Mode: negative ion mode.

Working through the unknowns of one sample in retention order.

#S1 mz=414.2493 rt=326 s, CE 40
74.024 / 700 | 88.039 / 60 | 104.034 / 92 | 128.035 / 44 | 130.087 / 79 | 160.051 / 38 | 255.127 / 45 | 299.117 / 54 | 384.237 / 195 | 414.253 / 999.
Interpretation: Losses from the precursor: CH2O to 384.237. Fragments with one fitting formula: 130.087 C6H12NO2-, 128.035 C5H6NO3-, 104.034 C3H6NO3-, 88.039 C3H6NO2-, 74.024 C2H4NO2-. Possible markers: 74.024 (glycinate). No confident formula. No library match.

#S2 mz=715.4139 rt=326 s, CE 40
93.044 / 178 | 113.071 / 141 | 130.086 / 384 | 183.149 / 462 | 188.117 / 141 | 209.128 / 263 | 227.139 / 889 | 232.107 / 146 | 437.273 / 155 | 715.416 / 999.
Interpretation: No confident formula. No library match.

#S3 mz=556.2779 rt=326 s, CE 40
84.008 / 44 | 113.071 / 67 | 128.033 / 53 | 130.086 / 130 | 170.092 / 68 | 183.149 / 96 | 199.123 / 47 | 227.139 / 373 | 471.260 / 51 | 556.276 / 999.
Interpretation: Ion C28H38N5O7-, likely [M-H]- of C28H39N5O7; structure open.
Fragment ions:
- 84.008 C3H2NO2-
- 113.071 C5H9N2O-
- 130.086 C6H12NO2-
- 170.092 C7H12N3O2-
- 183.149 C10H19N2O-
- 199.123 C13H15N2-
- 227.139 C11H19N2O3-
- 556.276 C28H38N5O7- (precursor)
Candidates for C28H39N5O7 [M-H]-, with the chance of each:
- 6% CC(C)CC(NC(=O)C1CCCN1C(=O)C(Cc1ccccc1)NC(=O)C1CCCN1C(=O)CNC=O)C(=O)O (in silico)
- 4% CCC(C)C(NC(=O)C1CCCN1C(=O)C(Cc1ccccc1)NC(=O)C1CCCN1C(=O)CNC=O)C(=O)O (in silico)
- 90% other

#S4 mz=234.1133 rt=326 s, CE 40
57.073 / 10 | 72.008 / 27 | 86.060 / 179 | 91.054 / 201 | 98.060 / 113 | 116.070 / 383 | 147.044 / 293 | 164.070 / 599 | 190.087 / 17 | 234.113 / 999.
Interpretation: Likely Phe-C4:0, CCCC(=O)NC(Cc1ccccc1)C(=O)O (C13H17NO3, [M-H]-). Likely class: Carboxylic acids and derivatives.
Fragment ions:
- 72.008 C2H2NO2- (C11H14O lost)
- 86.060 C4H8NO- (*NC(=O)CCC)
- 91.054 C7H7- (*Cc1ccccc1)
- 98.060 C5H8NO- (C8H8O2 lost)
- 116.070 C5H10NO2- (C8H6O lost)
- 147.044 C9H7O2- (*C(Cc1ccccc1)C(=O)O)
- 164.070 C9H10NO2- (*NC(Cc1ccccc1)C(=O)O)
- 234.113 C13H16NO3- (precursor)
Candidates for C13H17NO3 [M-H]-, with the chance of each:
- 82% Phe-C4:0, CCCC(=O)NC(Cc1ccccc1)C(=O)O
- 10% 2-(2-methylpropanoylamino)-3-phenylpropanoic acid, CC(C)C(=O)NC(Cc1ccccc1)C(=O)O
- 8% other

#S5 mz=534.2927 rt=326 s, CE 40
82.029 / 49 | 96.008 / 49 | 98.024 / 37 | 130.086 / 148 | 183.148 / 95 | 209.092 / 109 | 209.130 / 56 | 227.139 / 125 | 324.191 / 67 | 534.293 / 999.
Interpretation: Fragments with one fitting formula: 98.024 C4H4NO2-, 96.008 C4H2NO2-. No confident formula. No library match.

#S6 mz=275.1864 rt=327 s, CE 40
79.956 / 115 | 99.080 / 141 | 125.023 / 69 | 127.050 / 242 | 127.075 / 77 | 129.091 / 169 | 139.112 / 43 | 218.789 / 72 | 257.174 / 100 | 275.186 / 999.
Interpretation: Losses from the precursor: H2O to 257.174. No confident formula. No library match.

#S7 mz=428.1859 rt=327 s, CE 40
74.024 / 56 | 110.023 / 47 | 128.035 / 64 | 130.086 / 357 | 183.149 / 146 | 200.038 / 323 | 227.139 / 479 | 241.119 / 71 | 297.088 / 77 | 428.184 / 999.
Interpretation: Fragments with one fitting formula: 128.035 C5H6NO3-, 74.024 C2H4NO2-. Ranked ion formulas (unconfirmed): C19H30N3O6S- (100% of fragment height). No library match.

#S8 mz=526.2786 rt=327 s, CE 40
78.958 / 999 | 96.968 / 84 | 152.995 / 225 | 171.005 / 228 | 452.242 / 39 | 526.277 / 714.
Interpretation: Ion formula probably C23H45NO10P-.
Fragment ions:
- 78.958 O3P-
- 96.968 H2O4P-
- 152.995 C3H6O5P-
- 171.005 C3H8O6P-
- 526.277 C23H45NO10P- (precursor)

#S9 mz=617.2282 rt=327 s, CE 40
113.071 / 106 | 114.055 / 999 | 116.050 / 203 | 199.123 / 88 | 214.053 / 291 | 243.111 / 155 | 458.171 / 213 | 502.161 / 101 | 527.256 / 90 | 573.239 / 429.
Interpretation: Fragments with one fitting formula: 116.050 C8H6N-, 114.055 C5H8NO2-, 113.071 C5H9N2O-. No confident formula. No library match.

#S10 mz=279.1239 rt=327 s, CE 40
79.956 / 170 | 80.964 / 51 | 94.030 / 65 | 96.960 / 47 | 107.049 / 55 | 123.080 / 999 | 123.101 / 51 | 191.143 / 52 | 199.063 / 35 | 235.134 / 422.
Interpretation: Losses from the precursor: CO2 to 235.134. Ranked ion formulas (unconfirmed): C15H19O5- (57% of fragment height). Top candidate: [M-H]- of C15H20O5. If C15H19O5-: fragments: 235.134 C14H19O3-, 191.143 C13H19O-, 123.080 C8H11O-, 107.049 C7H7O-. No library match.

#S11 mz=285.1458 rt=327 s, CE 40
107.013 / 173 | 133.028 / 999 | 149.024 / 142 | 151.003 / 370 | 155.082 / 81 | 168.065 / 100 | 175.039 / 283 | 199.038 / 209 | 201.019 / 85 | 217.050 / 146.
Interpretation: Ion formula probably C13H21N2O5-. This spectrum alone may not be enough to confirm it. The spectrum may be mixed.
Fragment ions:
- 133.028 C8H5O2- (C5H16N2O3 lost)
- 149.024 C8H5O3- (C5H16N2O2 lost)
- 155.082 C7H11N2O2- (C6H10O3 lost)
- 168.065 C8H10NO3- (C5H11NO2 lost)
- 175.039 C10H7O3- (C3H14N2O2 lost)

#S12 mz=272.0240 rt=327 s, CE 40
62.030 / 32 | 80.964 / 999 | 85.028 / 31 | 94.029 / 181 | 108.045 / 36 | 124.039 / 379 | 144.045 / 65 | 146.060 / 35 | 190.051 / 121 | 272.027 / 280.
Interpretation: Ranked ion formulas (unconfirmed): C10H10NO6S- (84% of fragment height). If C10H10NO6S-: assigned ions: 144.045 C9H6NO-, 124.039 C6H6NO2-, 94.029 C5H4NO-, 80.964 HO3S-. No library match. The spectrum may be mixed.

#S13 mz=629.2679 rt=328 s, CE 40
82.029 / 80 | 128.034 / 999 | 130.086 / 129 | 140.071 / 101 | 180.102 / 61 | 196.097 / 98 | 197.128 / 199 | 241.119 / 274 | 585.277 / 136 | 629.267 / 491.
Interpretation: Losses from the precursor: CO2 to 585.277. Fragments with one fitting formula: 128.034 C5H6NO3-, 82.029 C4H4NO-. Ranked ion formulas (unconfirmed): C32H41N2O11- (100% of fragment height). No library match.

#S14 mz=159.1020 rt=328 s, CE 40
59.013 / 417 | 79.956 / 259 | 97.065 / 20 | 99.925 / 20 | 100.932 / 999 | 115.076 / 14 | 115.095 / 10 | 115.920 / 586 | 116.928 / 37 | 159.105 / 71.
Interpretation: Likely inorganic or metal-containing ion. The spectrum may be mixed.

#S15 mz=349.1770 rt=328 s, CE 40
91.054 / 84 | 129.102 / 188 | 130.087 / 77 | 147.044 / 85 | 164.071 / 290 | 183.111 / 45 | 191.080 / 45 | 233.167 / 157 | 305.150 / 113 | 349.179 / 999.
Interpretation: Fragments with one fitting formula: 130.087 C6H12NO2-. Ranked ion formulas (unconfirmed): C15H29N2O5S- (100% of fragment height). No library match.

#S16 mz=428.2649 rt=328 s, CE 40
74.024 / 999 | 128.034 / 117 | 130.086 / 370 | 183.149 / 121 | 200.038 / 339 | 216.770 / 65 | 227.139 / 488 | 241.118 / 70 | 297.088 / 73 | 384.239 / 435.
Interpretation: Fragments with one fitting formula: 128.034 C5H6NO3-, 74.024 C2H4NO2-. Possible markers: 74.024 (glycinate). No confident formula. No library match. The spectrum may be mixed.

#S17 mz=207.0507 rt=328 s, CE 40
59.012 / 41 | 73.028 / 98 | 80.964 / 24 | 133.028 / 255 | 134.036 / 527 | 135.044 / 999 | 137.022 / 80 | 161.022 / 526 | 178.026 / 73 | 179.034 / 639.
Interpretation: The ion is C7H11O7-. This scan alone may not settle the call. The spectrum may be mixed.

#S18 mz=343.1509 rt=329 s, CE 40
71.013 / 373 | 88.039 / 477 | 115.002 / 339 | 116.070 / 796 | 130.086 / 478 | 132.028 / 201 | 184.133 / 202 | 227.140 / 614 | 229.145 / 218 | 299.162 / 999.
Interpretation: Ion formula probably C15H23N2O7-. This scan alone may not settle the call. The spectrum may be mixed.
Fragment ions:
- 71.013 C3H3O2-
- 88.039 C3H6NO2-
- 115.002 C4H3O4-
- 116.070 C5H10NO2-
- 130.086 C6H12NO2-
- 132.028 C4H6NO4-
- 184.133 C10H18NO2- (C5H5NO5 lost)
- 227.140 C11H19N2O3- (C4H4O4 lost)

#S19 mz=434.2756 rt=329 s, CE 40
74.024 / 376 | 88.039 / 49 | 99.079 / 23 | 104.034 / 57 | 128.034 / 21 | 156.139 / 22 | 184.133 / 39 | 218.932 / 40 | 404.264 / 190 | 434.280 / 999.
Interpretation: Losses from the precursor: CH2O to 404.264. Ranked ion formulas (unconfirmed): C21H40NO8- (82% of fragment height). If C21H40NO8-: assigned ions: 404.264 C20H38NO7-, 184.133 C10H18NO2-, 156.139 C9H18NO-, 128.034 C5H6NO3-, 104.034 C3H6NO3-, 99.079 C6H11O-, 88.039 C3H6NO2-, 74.024 C2H4NO2-. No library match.

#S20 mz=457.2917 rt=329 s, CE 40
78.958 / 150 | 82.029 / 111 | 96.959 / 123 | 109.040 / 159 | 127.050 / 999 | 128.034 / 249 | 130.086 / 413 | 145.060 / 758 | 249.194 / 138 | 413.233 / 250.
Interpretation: Ranked ion formulas (unconfirmed): C23H41N2O7- (67% of fragment height). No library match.

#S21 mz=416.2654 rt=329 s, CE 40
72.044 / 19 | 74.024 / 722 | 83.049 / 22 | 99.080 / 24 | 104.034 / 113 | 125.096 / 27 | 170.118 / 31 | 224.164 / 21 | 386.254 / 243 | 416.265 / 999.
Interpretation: Losses from the precursor: CH2O to 386.254. Ranked ion formulas (unconfirmed): C21H38NO7- (100% of fragment height). Top candidate: [M-H]- of C21H39NO7. If C21H38NO7-: fragments: 386.254 C20H36NO6-, 170.118 C9H16NO2-, 104.034 C3H6NO3-, 74.024 C2H4NO2-. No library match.

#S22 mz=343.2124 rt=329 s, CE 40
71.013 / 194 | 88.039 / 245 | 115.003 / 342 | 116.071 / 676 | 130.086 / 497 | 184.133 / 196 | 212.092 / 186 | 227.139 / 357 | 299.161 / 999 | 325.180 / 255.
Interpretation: Fragments with one fitting formula: 116.071 C5H10NO2-, 115.003 C4H3O4-, 88.039 C3H6NO2-, 71.013 C3H3O2-. No confident formula. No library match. The spectrum may be mixed.

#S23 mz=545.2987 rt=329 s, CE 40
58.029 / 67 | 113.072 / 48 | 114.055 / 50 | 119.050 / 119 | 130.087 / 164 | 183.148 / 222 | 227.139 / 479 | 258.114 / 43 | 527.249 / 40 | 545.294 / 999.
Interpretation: Fragments with one fitting formula: 114.055 C5H8NO2-, 113.072 C5H9N2O-, 58.029 C2H4NO-. No confident formula. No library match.

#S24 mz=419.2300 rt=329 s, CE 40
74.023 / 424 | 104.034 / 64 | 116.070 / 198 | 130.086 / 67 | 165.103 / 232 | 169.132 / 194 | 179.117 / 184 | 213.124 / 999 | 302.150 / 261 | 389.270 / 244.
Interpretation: Fragments with one fitting formula: 116.070 C5H10NO2-, 104.034 C3H6NO3-, 74.023 C2H4NO2-. Possible markers: 74.023 (glycinate). Ranked ion formulas (unconfirmed): C21H31N4O5- (85% of fragment height). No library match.

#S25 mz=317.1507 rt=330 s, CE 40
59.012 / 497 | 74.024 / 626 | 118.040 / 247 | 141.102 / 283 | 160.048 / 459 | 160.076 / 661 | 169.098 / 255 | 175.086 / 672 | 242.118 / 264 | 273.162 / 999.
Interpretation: Losses from the precursor: C2H5NO2 to 242.118. Fragments with one fitting formula: 74.024 C2H4NO2-, 59.012 C2H3O2-. Possible markers: 74.024 (glycinate). No confident formula. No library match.

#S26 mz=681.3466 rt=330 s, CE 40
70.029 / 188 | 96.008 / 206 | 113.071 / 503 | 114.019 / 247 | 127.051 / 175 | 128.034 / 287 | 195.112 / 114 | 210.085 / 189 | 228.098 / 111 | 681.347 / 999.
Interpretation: Fragments with one fitting formula: 128.034 C5H6NO3-, 114.019 C4H4NO3-, 113.071 C5H9N2O-, 96.008 C4H2NO2-, 70.029 C3H4NO-. No confident formula. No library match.

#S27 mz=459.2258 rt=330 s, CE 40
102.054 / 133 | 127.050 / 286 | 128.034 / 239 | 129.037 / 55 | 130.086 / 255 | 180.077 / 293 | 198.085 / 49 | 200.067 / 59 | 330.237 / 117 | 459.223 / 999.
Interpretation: Fragments with one fitting formula: 128.034 C5H6NO3-, 102.054 C4H8NO2-. No confident formula. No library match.

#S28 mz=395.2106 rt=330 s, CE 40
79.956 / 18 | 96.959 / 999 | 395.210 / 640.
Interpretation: Ion formula probably C18H35O7S-.
Fragment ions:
- 96.959 HO4S-
- 395.210 C18H35O7S- (precursor)
Candidates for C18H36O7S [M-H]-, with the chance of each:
- 9% 10-hydroxy-9-sulfooxyoctadecanoic acid, CCCCCCCCC(O)C(CCCCCCCC(=O)O)OS(=O)(=O)O
- 7% 9-hydroxy-10-sulfooxyoctadecanoic acid, CCCCCCCCC(OS(=O)(=O)O)C(O)CCCCCCCC(=O)O
- 84% other

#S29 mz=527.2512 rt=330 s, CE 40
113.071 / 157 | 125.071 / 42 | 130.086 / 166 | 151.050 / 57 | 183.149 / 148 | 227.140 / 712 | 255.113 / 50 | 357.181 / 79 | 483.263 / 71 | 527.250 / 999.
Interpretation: Ion C27H35N4O7-, likely [M-H]- of C27H36N4O7; structure open.
Fragment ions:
- 113.071 C5H9N2O-
- 125.071 C6H9N2O-
- 130.086 C6H12NO2-
- 151.050 C7H7N2O2-
- 183.149 C10H19N2O-
- 227.140 C11H19N2O3-
- 255.113 C15H15N2O2-
- 527.250 C27H35N4O7- (precursor)

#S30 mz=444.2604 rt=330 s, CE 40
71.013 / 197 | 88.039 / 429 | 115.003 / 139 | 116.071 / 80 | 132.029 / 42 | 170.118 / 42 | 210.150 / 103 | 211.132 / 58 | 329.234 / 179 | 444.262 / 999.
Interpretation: Ranked ion formulas (unconfirmed): C22H38NO8- (89% of fragment height). If C22H38NO8-: fragments: 211.132 C12H19O3-, 210.150 C12H20NO2-, 170.118 C9H16NO2-, 132.029 C4H6NO4-, 116.071 C5H10NO2-, 115.003 C4H3O4-, 88.039 C3H6NO2-, 71.013 C3H3O2-. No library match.

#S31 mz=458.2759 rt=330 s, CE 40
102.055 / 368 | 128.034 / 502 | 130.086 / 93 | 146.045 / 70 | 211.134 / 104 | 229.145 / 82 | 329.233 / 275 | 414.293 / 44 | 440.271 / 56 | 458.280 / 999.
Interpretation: Losses from the precursor: C5H7NO3 to 329.233. Fragments with one fitting formula: 128.034 C5H6NO3-, 102.055 C4H8NO2-. No confident formula. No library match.

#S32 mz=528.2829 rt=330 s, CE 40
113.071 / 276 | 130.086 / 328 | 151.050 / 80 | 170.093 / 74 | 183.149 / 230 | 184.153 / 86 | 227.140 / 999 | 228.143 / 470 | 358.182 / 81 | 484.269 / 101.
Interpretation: Tentatively CCC(C)C(NC(=O)C1CCCN1C(=O)C(Cc1ccccc1)NC(=O)C1CCCN1C(=O)CN)C(=O)O or a related isomer (C27H39N5O6, [M-H]-). The spectrum may be mixed.
Fragment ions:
- 113.071 C5H9N2O-
- 130.086 C6H12NO2-
- 151.050 C7H7N2O2-
- 183.149 C10H19N2O-
- 227.140 C11H19N2O3-
Candidates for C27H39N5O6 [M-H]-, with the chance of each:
- 16% CC(C)CC(NC(=O)C1CCCN1C(=O)C(Cc1ccccc1)NC(=O)C1CCCN1C(=O)CN)C(=O)O
- 8% CCC(C)C(NC(=O)C1CCCN1C(=O)C(Cc1ccccc1)NC(=O)C1CCCN1C(=O)CN)C(=O)O
- 76% other

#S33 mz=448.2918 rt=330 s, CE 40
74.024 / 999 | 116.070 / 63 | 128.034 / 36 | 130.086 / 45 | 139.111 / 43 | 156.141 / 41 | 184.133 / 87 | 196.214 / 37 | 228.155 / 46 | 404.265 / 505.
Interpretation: Ranked ion formulas (unconfirmed): C22H42NO8- (82% of fragment height). If C22H42NO8-: main product ions: 404.265 C20H38NO7-, 184.133 C10H18NO2-, 139.111 C9H15O-, 130.086 C6H12NO2-, 116.070 C5H10NO2-, 74.024 C2H4NO2-. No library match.

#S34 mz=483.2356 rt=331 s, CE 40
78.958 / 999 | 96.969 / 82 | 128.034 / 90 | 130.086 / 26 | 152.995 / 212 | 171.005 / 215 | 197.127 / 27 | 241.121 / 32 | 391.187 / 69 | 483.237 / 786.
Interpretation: Ion C21H40O10P-, likely [M-H]- of C21H41O10P; structure open. Likely class: Glycerophospholipids.
Fragment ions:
- 78.958 O3P-
- 96.969 H2O4P-
- 152.995 C3H6O5P-
- 171.005 C3H8O6P-
- 391.187 C18H32O7P- (C3H8O3 lost)
- 483.237 C21H40O10P- (precursor)
